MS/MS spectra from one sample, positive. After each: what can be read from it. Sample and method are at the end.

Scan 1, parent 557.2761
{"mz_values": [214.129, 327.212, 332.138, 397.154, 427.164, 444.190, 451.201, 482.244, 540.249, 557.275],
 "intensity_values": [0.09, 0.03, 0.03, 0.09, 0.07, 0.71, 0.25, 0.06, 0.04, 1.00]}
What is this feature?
Best ion formula, uncertain: C24H41N6O7S+. Class: Carboxylic acids and derivatives. Estimated probability 0.71. It comes off at 13.2 min.
Fragment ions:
- 557.275: C24H41N6O7S+ (precursor)
- 540.249: C24H38N5O7S+ (loss of NH3)
- 482.244: C22H36N5O5S+ (loss of C2H5NO2)
- 444.190: C18H30N5O6S+
- 427.164: C18H27N4O6S+

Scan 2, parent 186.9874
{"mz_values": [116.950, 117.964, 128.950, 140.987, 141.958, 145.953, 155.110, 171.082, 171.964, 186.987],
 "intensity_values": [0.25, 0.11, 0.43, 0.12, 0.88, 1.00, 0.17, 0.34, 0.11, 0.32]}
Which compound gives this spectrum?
Reads as inorganic or metal-containing ion. Estimated probability 0.80. It comes off at 13.5 min.

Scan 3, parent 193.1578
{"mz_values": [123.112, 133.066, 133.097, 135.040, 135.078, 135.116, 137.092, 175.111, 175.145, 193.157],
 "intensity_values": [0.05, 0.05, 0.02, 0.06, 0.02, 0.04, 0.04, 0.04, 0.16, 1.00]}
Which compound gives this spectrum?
Best ion formula, uncertain: C13H21O+. It comes off at 13.5 min.

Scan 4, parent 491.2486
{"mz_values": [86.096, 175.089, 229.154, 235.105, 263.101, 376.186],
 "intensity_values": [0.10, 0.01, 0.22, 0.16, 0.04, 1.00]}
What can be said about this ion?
Likely formula C24H34N4O7 ([M+H]+, ion C24H35N4O7+). Estimated probability 0.84. It comes off at 13.9 min.
Fragment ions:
- 376.186: C19H26N3O5+
- 235.105: C7H15N4O5+
- 229.154: C11H21N2O3+
- 86.096: C5H12N+
Structure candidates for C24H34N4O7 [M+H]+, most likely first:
- 7% CC(C)CC(NC(=O)C(Cc1ccccc1)NC(=O)C(N)CC(=O)O)C(=O)N1CCCC1C(=O)O (in silico)
- 6% CCC(C)C(NC(=O)C(Cc1ccccc1)NC(=O)C(N)CC(=O)O)C(=O)N1CCCC1C(=O)O (in silico)
- 87% not listed

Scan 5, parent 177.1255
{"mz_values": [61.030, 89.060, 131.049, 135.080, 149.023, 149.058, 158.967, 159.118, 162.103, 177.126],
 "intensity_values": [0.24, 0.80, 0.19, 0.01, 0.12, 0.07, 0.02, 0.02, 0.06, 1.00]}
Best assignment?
Small ions: 89.060 C4H9O2+, 61.030 C2H5O2+. It comes off at 13.3 min.

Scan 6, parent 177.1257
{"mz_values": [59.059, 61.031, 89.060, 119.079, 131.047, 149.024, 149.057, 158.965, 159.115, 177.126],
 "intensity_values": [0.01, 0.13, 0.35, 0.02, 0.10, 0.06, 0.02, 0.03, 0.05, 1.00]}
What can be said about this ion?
Precursor loses H2O to 159.115. It comes off at 13.3 min.

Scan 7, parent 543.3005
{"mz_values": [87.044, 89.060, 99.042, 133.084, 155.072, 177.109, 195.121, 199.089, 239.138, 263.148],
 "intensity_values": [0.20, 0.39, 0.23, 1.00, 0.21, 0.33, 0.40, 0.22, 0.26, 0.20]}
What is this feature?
Best ion formula, uncertain: C24H47O13+. This scan alone may not settle the call. It comes off at 12.2 min.

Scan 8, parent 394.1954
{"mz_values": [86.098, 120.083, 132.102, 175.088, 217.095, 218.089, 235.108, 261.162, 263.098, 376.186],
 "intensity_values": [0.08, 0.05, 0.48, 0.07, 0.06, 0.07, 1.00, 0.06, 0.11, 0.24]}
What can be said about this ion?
Likely formula C19H27N3O6 ([M+H]+, ion C19H28N3O6+). Class: Polypeptides. Estimated probability 0.97. It comes off at 13.1 min.
Fragment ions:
- 376.186: C19H26N3O5+ (loss of H2O)
- 261.162: C15H21N2O2+
- 235.108: C12H15N2O3+
- 175.088: C10H11N2O+
- 132.102: C6H14NO2+
- 120.083: C8H10N+
- 86.098: C5H12N+
Structure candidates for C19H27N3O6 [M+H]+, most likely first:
- 6% Asp-Phe-Leu, CC(C)CC(NC(=O)C(Cc1ccccc1)NC(=O)C(N)CC(=O)O)C(=O)O
- 6% Asp-Phe-Ile, CCC(C)C(NC(=O)C(Cc1ccccc1)NC(=O)C(N)CC(=O)O)C(=O)O
- 88% not listed

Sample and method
Acquired on: TripleTOF 5600
Method: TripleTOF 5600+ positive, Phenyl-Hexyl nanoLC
Run type: blank
Study: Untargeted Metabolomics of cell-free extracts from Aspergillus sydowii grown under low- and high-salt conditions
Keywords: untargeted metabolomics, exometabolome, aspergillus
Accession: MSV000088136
